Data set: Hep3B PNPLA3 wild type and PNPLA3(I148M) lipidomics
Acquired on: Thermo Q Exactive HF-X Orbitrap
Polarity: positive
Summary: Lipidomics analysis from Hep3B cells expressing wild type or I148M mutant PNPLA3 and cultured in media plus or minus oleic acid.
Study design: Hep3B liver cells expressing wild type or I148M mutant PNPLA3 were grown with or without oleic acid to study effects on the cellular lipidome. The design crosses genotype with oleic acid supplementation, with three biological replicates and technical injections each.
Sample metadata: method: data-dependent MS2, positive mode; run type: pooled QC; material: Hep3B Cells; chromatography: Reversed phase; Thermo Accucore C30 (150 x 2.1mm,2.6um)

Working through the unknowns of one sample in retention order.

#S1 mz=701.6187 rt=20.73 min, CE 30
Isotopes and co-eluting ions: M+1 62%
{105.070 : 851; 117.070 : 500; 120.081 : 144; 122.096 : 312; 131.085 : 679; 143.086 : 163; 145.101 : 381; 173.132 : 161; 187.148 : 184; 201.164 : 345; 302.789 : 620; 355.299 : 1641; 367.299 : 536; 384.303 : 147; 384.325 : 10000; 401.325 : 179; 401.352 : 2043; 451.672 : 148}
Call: Best ion formula, uncertain: C44H81N2O4+. Likely class: Fatty Acyls.
Annotated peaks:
- 367.299: C26H39O+
- 131.085: C10H11+
- 117.070: C9H9+
- 105.070: C8H9+
Ranked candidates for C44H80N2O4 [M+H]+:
- CCCCCCC(O)CCCCCCCCCCC(=O)NCc1cccc(CNC(=O)CCCCCCCCCCC(O)CCCCCC)c1 0.50
- not listed 0.50

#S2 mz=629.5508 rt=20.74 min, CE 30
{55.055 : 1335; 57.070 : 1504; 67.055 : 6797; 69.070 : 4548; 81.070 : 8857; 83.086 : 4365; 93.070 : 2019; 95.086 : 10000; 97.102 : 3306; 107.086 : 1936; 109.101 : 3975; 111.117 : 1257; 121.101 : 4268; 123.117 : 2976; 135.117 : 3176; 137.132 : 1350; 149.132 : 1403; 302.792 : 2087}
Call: Best ion formula, uncertain: C41H73O4+.
Annotated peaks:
- 149.132: C11H17+
- 137.132: C10H17+
- 135.117: C10H15+
- 123.117: C9H15+
- 121.101: C9H13+
- 111.117: C8H15+
- 109.101: C8H13+
- 107.086: C8H11+
- 97.102: C7H13+
- 95.086: C7H11+
- 93.070: C7H9+
- 83.086: C6H11+
- 81.070: C6H9+
- 69.070: C5H9+
- 67.055: C5H7+
- 57.070: C4H9+
- 55.055: C4H7+

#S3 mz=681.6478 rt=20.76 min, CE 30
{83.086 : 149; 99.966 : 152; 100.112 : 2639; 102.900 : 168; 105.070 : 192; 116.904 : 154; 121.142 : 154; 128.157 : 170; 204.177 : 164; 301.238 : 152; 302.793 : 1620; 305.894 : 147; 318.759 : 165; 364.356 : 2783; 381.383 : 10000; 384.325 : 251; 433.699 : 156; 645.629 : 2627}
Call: Ion formula C42H85N2O4+; adduct and structure open.

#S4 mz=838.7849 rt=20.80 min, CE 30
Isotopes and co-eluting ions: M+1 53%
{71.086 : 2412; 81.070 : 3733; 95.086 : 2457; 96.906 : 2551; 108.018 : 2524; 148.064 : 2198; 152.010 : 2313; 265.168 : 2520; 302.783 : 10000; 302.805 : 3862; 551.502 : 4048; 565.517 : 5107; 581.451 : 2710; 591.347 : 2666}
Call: Best ion formula, uncertain: C52H104NO6+. Some main peaks are unassigned, so the spectrum may be mixed.

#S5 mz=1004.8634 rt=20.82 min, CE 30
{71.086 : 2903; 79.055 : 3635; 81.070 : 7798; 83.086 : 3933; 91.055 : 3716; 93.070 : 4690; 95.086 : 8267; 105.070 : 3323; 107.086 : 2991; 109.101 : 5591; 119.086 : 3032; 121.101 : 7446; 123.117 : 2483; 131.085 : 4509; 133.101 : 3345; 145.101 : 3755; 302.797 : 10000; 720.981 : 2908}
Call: Ion formula C65H114NO6+; adduct and structure open. Likely class: Glycerolipids.
Annotated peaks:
- 145.101: C11H13+
- 133.101: C10H13+
- 131.085: C10H11+
- 123.117: C9H15+
- 121.101: C9H13+
- 119.086: C9H11+
- 109.101: C8H13+
- 107.086: C8H11+
- 105.070: C8H9+
- 95.086: C7H11+
- 93.070: C7H9+
- 91.055: C7H7+
- 83.086: C6H11+
- 81.070: C6H9+
- 79.055: C6H7+
- 71.086: C5H11+

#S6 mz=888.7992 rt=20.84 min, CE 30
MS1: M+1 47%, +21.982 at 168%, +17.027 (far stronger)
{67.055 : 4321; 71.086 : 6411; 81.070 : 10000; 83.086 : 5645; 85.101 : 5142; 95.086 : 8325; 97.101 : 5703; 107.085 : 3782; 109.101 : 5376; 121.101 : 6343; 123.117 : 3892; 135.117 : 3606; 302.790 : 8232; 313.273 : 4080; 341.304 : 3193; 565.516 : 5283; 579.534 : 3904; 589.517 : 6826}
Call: Likely formula C56H102O6 ([M+NH4]+, ion C56H106NO6+). Likely class: Glycerolipids.
Annotated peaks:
- 135.117: C10H15+
- 123.117: C9H15+
- 121.101: C9H13+
- 109.101: C8H13+
- 107.085: C8H11+
- 97.101: C7H13+
- 95.086: C7H11+
- 85.101: C6H13+
- 83.086: C6H11+
- 81.070: C6H9+
- 71.086: C5H11+
- 67.055: C5H7+

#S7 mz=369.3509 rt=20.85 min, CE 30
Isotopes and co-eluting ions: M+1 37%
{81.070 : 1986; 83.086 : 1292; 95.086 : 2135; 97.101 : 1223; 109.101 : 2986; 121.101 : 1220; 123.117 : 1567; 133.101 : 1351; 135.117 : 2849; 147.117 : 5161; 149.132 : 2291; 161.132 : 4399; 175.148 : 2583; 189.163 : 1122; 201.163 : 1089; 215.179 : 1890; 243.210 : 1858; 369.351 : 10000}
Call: Tentatively Cholesterol, CC(C)CCCC(C)C1CCC2C3CC=C4CC(O)CCC4(C)C3CCC12C or a related isomer (C27H46O, [M+H-H2O]+). Likely class: Steroids and steroid derivatives.
Annotated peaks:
- 369.351: precursor
- 201.163: C15H21+
- 189.163: C14H21+
- 175.148: C13H19+
- 161.132: C12H17+
- 149.132: C11H17+
- 147.117: C11H15+
- 135.117: C10H15+
- 133.101: C10H13+
- 123.117: C9H15+
- 121.101: C9H13+
- 109.101: C8H13+
- 97.101: C7H13+
- 95.086: C7H11+
- 83.086: C6H11+
- 81.070: C6H9+
Ranked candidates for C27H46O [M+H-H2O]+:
- Cholesterol, CC(C)CCCC(C)C1CCC2C3CC=C4CC(O)CCC4(C)C3CCC12C 0.30
- not listed 0.70

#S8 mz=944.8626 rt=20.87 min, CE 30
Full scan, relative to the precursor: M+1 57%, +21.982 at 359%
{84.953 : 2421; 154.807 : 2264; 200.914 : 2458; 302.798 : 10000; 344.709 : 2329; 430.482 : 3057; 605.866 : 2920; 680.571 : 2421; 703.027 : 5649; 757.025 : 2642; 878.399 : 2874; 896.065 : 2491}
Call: Best ion formula, uncertain: C60H114NO6+. Some main peaks are unassigned, so the spectrum may be mixed.

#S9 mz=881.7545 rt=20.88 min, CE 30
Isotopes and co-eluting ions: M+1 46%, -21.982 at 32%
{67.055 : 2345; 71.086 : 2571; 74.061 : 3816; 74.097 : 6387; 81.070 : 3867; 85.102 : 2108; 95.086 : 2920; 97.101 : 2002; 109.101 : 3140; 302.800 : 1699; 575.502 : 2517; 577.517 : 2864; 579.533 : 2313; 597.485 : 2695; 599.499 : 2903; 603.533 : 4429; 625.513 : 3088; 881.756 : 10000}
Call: Ion formula C55H102NaO6+; adduct and structure open. Likely class: Glycerolipids. A better scan would help confirm this.
Annotated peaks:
- 881.756: precursor
- 603.533: C37H72NaO4+
- 597.485: C37H66NaO4+
- 579.533: C35H72NaO4+
- 577.517: C35H70NaO4+
- 575.502: C35H68NaO4+
- 109.101: C8H13+
- 97.101: C7H13+
- 95.086: C7H11+
- 85.102: C6H13+
- 81.070: C6H9+
- 71.086: C5H11+
- 67.055: C5H7+

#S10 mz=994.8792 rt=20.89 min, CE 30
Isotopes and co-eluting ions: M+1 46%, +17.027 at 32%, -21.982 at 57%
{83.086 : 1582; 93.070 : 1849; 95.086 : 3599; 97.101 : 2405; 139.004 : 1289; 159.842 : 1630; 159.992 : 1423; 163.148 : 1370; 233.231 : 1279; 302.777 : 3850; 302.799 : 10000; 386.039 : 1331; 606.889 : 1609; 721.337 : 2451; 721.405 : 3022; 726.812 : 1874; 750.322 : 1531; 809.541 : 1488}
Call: Best ion formula, uncertain: C62H117NNaO6+. Another ion of the same compound would help confirm this. Some main peaks are unassigned, so the spectrum may be mixed.

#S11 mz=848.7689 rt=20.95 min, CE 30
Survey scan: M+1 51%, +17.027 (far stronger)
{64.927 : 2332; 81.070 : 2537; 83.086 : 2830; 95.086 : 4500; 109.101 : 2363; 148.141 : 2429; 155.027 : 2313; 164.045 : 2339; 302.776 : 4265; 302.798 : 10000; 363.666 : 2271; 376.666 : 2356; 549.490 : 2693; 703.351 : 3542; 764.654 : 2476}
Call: Best ion formula, uncertain: C53H102NO6+. Some main peaks are unassigned, so the spectrum may be mixed.

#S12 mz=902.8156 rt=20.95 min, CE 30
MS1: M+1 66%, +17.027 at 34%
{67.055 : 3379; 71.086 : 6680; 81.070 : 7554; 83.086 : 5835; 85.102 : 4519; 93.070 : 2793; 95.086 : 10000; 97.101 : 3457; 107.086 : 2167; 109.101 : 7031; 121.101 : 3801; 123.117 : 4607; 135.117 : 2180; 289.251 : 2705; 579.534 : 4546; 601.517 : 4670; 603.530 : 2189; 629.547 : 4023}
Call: Best ion formula, uncertain: C57H108NO6+.
Annotated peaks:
- 135.117: C10H15+
- 123.117: C9H15+
- 121.101: C9H13+
- 109.101: C8H13+
- 107.086: C8H11+
- 97.101: C7H13+
- 95.086: C7H11+
- 93.070: C7H9+
- 85.102: C6H13+
- 83.086: C6H11+
- 81.070: C6H9+
- 71.086: C5H11+
- 67.055: C5H7+

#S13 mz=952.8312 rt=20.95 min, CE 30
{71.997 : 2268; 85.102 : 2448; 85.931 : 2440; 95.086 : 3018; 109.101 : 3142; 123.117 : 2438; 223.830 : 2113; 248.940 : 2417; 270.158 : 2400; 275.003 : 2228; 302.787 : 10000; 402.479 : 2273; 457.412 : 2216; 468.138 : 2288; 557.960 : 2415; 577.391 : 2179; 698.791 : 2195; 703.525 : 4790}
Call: Ion formula C61H110NO6+; adduct and structure open. Some main peaks are unassigned, so the spectrum may be mixed.

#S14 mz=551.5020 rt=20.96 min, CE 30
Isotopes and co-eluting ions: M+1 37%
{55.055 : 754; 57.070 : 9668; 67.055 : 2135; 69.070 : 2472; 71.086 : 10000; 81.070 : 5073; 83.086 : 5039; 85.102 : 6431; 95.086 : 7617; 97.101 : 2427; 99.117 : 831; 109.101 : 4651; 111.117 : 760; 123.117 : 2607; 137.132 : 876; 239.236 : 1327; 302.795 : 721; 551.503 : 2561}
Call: Best ion formula, uncertain: C35H67O4+.
Annotated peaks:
- 551.503: precursor
- 239.236: C16H31O+
- 137.132: C10H17+
- 123.117: C9H15+
- 111.117: C8H15+
- 109.101: C8H13+
- 99.117: C7H15+
- 97.101: C7H13+
- 95.086: C7H11+
- 85.102: C6H13+
- 83.086: C6H11+
- 81.070: C6H9+
- 71.086: C5H11+
- 69.070: C5H9+
- 67.055: C5H7+
- 57.070: C4H9+
- 55.055: C4H7+

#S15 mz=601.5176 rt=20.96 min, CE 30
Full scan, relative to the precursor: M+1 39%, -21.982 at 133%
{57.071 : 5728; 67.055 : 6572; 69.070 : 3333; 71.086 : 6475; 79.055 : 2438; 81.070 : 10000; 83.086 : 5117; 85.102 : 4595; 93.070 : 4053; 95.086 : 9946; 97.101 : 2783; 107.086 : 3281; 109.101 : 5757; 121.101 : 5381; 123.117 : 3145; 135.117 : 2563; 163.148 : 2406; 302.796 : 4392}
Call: Likely formula C39H70O5 ([M+H-H2O]+, ion C39H69O4+). Likely class: Glycerolipids.
Annotated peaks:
- 163.148: C12H19+
- 135.117: C10H15+
- 123.117: C9H15+
- 121.101: C9H13+
- 109.101: C8H13+
- 107.086: C8H11+
- 97.101: C7H13+
- 95.086: C7H11+
- 93.070: C7H9+
- 85.102: C6H13+
- 83.086: C6H11+
- 81.070: C6H9+
- 79.055: C6H7+
- 71.086: C5H11+
- 69.070: C5H9+
- 67.055: C5H7+
- 57.071: C4H9+

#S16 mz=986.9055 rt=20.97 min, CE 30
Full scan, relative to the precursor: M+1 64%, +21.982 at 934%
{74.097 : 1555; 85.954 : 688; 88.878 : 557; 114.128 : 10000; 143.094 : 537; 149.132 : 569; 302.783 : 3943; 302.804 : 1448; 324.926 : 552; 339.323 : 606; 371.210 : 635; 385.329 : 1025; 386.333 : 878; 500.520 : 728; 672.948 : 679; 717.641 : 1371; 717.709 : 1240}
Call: No confident formula. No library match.

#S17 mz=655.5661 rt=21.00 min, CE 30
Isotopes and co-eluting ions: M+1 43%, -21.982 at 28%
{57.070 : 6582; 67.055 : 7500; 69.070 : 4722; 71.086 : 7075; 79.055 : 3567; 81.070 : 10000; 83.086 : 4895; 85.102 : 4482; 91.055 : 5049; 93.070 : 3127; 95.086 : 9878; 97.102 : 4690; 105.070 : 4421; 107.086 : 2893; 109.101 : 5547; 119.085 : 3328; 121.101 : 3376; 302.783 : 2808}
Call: Best ion formula, uncertain: C43H75O4+.
Annotated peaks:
- 121.101: C9H13+
- 119.085: C9H11+
- 109.101: C8H13+
- 107.086: C8H11+
- 105.070: C8H9+
- 97.102: C7H13+
- 95.086: C7H11+
- 93.070: C7H9+
- 91.055: C7H7+
- 85.102: C6H13+
- 83.086: C6H11+
- 81.070: C6H9+
- 79.055: C6H7+
- 71.086: C5H11+
- 69.070: C5H9+
- 67.055: C5H7+
- 57.070: C4H9+

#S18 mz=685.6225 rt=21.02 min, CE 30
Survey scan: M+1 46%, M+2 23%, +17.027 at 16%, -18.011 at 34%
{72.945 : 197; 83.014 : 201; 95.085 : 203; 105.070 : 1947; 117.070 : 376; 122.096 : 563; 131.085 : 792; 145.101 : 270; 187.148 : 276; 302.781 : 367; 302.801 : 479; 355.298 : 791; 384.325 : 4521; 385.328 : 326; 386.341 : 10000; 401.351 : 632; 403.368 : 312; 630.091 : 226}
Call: Best ion formula, uncertain: C44H81N2O3+.

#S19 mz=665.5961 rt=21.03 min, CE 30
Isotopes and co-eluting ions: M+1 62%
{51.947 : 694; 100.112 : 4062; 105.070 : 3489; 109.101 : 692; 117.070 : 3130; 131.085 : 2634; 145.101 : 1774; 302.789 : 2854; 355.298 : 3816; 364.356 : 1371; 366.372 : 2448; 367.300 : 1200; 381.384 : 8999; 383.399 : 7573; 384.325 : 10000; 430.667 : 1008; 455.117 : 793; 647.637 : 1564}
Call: No confident formula. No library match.

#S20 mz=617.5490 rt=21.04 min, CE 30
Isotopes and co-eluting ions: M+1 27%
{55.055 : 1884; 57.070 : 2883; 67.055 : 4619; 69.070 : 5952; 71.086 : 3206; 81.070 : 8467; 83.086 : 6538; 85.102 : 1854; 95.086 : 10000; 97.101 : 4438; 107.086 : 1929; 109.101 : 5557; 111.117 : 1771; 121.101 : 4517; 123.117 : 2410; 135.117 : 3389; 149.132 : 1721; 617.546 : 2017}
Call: Best ion formula, uncertain: C40H73O4+.
Annotated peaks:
- 617.546: precursor
- 149.132: C11H17+
- 135.117: C10H15+
- 123.117: C9H15+
- 121.101: C9H13+
- 111.117: C8H15+
- 109.101: C8H13+
- 107.086: C8H11+
- 97.101: C7H13+
- 95.086: C7H11+
- 85.102: C6H13+
- 83.086: C6H11+
- 81.070: C6H9+
- 71.086: C5H11+
- 69.070: C5H9+
- 67.055: C5H7+
- 57.070: C4H9+
- 55.055: C4H7+

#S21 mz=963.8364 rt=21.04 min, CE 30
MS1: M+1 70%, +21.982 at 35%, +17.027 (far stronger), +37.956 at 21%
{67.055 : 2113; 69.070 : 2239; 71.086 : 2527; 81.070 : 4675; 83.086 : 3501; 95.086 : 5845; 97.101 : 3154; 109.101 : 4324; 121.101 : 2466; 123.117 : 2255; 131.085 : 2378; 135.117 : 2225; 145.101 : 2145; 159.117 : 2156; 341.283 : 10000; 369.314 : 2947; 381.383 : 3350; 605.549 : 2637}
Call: Best ion formula, uncertain: C63H111O6+. Likely class: Glycerolipids.
Annotated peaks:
- 159.117: C12H15+
- 145.101: C11H13+
- 135.117: C10H15+
- 131.085: C10H11+
- 123.117: C9H15+
- 121.101: C9H13+
- 109.101: C8H13+
- 97.101: C7H13+
- 95.086: C7H11+
- 83.086: C6H11+
- 81.070: C6H9+
- 71.086: C5H11+
- 69.070: C5H9+
- 67.055: C5H7+

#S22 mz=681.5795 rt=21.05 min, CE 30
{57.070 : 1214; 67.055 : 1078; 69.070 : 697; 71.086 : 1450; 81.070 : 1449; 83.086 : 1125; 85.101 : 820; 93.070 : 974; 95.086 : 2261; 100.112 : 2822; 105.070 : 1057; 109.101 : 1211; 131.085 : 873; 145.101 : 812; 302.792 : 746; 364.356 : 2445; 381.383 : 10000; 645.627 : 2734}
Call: Ion formula C45H77O4+; adduct and structure open. A better scan would help confirm this. Some main peaks are unassigned, so the spectrum may be mixed. The spectrum may be mixed.

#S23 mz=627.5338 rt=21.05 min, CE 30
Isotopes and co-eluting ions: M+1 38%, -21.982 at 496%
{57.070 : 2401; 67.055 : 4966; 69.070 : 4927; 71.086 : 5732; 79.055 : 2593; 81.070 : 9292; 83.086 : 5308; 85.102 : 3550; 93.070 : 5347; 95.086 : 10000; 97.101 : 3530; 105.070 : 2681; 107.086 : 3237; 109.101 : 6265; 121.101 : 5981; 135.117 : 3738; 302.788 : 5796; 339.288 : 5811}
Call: Likely formula C41H72O5 ([M+H-H2O]+, ion C41H71O4+). Likely class: Glycerolipids.
Annotated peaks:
- 135.117: C10H15+
- 121.101: C9H13+
- 109.101: C8H13+
- 107.086: C8H11+
- 105.070: C8H9+
- 97.101: C7H13+
- 95.086: C7H11+
- 93.070: C7H9+
- 85.102: C6H13+
- 83.086: C6H11+
- 81.070: C6H9+
- 79.055: C6H7+
- 71.086: C5H11+
- 69.070: C5H9+
- 67.055: C5H7+
- 57.070: C4H9+

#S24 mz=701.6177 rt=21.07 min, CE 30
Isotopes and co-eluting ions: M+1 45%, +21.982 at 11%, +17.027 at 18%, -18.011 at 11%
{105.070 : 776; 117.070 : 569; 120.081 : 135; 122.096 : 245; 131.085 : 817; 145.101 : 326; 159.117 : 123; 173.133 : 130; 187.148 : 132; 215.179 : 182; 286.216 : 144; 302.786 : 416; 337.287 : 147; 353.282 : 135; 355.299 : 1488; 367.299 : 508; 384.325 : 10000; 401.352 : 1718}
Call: Best ion formula, uncertain: C44H81N2O4+. Likely class: Fatty Acyls.
Annotated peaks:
- 131.085: C10H11+
- 117.070: C9H9+
- 105.070: C8H9+
Ranked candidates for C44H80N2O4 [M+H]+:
- CCCCCCC(O)CCCCCCCCCCC(=O)NCc1cccc(CNC(=O)CCCCCCCCCCC(O)CCCCCC)c1 0.51
- not listed 0.49

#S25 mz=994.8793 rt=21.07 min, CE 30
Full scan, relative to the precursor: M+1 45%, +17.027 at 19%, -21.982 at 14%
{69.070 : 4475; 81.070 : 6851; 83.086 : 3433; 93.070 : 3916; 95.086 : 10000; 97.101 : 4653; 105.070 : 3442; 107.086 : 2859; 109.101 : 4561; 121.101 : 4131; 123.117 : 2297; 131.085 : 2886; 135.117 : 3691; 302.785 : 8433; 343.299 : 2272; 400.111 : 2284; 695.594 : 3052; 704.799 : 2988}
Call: Best ion formula, uncertain: C64H116NO6+.
Annotated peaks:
- 135.117: C10H15+
- 131.085: C10H11+
- 123.117: C9H15+
- 121.101: C9H13+
- 109.101: C8H13+
- 107.086: C8H11+
- 105.070: C8H9+
- 97.101: C7H13+
- 95.086: C7H11+
- 93.070: C7H9+
- 83.086: C6H11+
- 81.070: C6H9+
- 69.070: C5H9+
